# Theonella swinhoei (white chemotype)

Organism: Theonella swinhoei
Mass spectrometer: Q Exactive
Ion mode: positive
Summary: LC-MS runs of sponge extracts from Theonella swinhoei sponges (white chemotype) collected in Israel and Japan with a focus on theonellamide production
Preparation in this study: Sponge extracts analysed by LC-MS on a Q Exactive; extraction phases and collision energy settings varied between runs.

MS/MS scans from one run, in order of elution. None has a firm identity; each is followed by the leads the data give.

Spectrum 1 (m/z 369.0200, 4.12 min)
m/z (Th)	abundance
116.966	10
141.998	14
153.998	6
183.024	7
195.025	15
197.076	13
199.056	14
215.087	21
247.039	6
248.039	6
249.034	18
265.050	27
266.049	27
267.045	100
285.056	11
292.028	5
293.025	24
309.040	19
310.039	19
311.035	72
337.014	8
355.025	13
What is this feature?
Reads as calcium adduct ion (CaC18H14O4Cl+). (p = 0.65)

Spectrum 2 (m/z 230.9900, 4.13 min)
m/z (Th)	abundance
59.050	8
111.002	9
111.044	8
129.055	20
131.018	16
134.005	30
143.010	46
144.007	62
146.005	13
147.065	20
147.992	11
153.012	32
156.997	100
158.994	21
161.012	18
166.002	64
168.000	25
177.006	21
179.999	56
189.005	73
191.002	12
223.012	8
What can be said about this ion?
Best ion formula, uncertain: C6H8KO7+. This ion alone may not settle the call. Some main peaks are unassigned, so the spectrum may be mixed.

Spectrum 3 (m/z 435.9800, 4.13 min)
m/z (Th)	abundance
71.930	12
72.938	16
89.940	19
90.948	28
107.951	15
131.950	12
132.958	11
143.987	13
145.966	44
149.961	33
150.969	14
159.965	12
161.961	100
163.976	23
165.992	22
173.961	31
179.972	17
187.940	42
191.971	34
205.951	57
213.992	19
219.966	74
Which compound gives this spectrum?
Reads as inorganic or metal-containing ion. (p = 0.80)

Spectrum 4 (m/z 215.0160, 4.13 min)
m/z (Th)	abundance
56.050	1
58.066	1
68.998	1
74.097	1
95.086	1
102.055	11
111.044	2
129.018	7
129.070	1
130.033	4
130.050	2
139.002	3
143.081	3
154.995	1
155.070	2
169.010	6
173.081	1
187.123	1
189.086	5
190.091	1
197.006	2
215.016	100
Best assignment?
Likely formula C6H8O7 ([M+Na]+, ion C6H8NaO7+).

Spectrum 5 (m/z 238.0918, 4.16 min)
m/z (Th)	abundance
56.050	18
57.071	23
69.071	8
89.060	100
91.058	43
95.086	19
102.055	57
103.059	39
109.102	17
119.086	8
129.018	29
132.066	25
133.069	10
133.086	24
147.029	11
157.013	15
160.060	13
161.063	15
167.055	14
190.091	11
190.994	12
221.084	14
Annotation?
Best ion formula, uncertain: C8H16NO7+. (p = 0.70).
Annotated peaks: 167.055: C5H11O6+ | 160.060: C6H10NO4+ | 157.013: C6H5O5+ | 147.029: C5H7O5+ | 133.086: C6H13O3+ | 129.018: C5H5O4+ | 95.086: C7H11+ | 89.060: C4H9O2+ | 69.071: C5H9+ | 57.071: C4H9+

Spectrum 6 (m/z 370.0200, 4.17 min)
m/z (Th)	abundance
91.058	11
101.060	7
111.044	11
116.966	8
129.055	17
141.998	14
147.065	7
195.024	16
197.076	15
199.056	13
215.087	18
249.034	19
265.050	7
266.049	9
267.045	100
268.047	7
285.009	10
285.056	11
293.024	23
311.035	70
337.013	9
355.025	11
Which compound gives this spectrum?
By mass alone: 129.055 C6H9O3+, 111.044 C6H7O2+, 101.060 C5H9O2+.

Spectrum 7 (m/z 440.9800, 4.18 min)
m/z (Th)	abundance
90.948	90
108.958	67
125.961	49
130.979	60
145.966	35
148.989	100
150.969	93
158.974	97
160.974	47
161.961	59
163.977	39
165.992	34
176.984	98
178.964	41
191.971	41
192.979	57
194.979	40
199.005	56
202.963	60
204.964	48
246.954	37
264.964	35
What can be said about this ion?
Reads as inorganic or metal-containing ion. (p = 0.65)

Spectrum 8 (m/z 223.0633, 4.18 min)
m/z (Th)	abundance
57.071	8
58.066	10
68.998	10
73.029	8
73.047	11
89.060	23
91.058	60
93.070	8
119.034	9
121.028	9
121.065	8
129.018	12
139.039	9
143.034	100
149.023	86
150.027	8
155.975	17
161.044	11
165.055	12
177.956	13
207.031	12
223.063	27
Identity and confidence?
By mass alone: 121.065 C8H9O+, 93.070 C7H9+, 89.060 C4H9O2+, 73.029 C3H5O2+, 58.066 C3H8N+, 57.071 C4H9+.

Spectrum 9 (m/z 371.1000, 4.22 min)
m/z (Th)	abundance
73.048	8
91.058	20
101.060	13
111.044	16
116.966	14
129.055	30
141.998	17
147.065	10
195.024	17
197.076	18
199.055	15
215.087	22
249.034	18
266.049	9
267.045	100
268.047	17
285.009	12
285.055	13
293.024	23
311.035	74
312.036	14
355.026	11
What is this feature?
Reads as metal adduct ion. (p = 0.52)

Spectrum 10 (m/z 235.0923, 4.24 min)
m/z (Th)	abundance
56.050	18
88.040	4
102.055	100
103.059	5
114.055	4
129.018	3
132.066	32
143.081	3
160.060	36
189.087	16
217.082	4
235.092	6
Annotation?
Likely Ethylenediaminetriacetic acid, O=C(O)CNCCN(CC(=O)O)CC(=O)O (C8H14N2O6, [M+H]+). Class: Carboxylic acids and derivatives. (p = 0.71).
Ranked candidates for C8H14N2O6 [M+H]+: Ethylenediaminetriacetic acid, O=C(O)CNCCN(CC(=O)O)CC(=O)O: 0.71 | not listed: 0.29
Annotated peaks: 235.092: precursor | 189.087: C7H13N2O4+ | 160.060: C6H10NO4+ (*CCN(CC(=O)O)CC(=O)O) | 132.066: C5H10NO3+ | 102.055: C4H8NO2+ (*CCNCC(=O)O) | 88.040: C3H6NO2+ | 56.050: C3H6N+

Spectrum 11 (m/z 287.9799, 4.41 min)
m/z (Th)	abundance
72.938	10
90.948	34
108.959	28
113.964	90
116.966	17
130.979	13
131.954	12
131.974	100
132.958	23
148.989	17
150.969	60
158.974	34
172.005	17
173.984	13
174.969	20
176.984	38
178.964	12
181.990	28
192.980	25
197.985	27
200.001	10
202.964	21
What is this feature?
Reads as inorganic or metal-containing ion. (p = 0.80)

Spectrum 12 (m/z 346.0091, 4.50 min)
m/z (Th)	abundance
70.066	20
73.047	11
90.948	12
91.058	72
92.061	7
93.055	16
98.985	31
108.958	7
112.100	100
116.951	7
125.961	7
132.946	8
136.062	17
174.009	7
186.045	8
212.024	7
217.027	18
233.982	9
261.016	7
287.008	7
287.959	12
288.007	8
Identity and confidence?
By mass alone: 93.055 C3H9O3+, 70.066 C4H8N+.

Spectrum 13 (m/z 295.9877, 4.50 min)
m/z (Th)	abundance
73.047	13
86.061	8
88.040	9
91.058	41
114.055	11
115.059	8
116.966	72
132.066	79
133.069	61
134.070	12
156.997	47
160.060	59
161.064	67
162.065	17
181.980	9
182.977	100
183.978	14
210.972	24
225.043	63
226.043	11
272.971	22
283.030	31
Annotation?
By mass alone: 88.040 C3H6NO2+, 86.061 C4H8NO+.

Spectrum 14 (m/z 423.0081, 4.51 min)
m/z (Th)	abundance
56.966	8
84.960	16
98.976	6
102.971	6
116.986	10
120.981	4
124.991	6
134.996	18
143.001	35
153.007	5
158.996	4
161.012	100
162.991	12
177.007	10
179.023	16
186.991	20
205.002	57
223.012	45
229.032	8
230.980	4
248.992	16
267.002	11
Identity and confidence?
Reads as metal adduct ion. (p = 0.62)

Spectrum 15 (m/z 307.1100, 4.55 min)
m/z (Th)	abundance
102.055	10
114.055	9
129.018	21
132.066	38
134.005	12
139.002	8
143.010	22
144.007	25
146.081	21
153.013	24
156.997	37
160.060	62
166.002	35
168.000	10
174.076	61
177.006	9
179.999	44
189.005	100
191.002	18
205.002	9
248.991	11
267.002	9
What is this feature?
By mass alone: 132.066 C5H10NO3+, 114.055 C5H8NO2+, 102.055 C4H8NO2+.

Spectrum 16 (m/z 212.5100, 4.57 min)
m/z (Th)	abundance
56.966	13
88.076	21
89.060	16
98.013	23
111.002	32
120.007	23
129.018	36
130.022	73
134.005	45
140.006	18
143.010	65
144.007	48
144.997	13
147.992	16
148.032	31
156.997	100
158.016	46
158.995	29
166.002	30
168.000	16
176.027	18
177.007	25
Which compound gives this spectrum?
Not annotated.

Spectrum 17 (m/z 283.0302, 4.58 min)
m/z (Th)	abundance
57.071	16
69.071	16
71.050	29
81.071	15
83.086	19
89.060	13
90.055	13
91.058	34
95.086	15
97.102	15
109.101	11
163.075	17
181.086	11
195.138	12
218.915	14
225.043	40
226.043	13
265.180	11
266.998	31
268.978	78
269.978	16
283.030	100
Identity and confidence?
By mass alone: 81.071 C6H9+, 71.050 C4H7O+, 69.071 C5H9+.

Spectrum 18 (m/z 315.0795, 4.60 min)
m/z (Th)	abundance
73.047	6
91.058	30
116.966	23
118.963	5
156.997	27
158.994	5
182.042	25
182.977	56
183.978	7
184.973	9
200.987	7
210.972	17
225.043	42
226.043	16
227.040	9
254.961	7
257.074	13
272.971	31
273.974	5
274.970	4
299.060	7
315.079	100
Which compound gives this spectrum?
Composition C10H16N2NaO8+; not identified further. This ion alone may not settle the call.

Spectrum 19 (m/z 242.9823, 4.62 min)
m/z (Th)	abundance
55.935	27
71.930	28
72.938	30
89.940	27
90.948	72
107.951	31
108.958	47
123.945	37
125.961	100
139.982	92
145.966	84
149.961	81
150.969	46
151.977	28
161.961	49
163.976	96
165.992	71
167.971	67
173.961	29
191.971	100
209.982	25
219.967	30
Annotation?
Reads as inorganic or metal-containing ion. (p = 0.80)

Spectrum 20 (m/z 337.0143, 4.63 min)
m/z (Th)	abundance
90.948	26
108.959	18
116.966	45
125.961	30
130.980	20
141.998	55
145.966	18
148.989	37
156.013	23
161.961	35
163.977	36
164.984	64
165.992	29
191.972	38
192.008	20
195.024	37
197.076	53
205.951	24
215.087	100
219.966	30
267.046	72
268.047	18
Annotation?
Reads as metal adduct ion. (p = 0.65)

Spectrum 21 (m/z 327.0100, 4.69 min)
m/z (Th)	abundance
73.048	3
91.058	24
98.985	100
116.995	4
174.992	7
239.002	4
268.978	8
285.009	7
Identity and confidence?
Formula candidates: C8H9N4NaO7P+ (54% of fragment height).

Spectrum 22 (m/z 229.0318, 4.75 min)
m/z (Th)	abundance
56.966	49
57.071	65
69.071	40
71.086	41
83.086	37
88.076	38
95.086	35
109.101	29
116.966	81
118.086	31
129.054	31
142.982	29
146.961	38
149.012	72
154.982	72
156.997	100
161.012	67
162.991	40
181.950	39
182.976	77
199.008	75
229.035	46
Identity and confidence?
No confident match or formula.
